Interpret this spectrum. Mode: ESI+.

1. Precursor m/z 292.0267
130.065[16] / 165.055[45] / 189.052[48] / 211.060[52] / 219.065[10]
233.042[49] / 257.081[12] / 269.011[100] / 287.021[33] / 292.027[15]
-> Tentative composition C8H11ClN5O3S+. tR 2.7 min.

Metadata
Species: Alternaria
Mass spectrometer: Q Exactive
Study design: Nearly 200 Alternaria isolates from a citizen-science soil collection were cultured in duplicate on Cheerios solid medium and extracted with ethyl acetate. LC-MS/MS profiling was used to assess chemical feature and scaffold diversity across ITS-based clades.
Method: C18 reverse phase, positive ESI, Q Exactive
Material: fungal culture extract
Time: 3 weeks
Extract: ethyl acetate
Project: Chemical and Genetic Fungal Diversity
MassIVE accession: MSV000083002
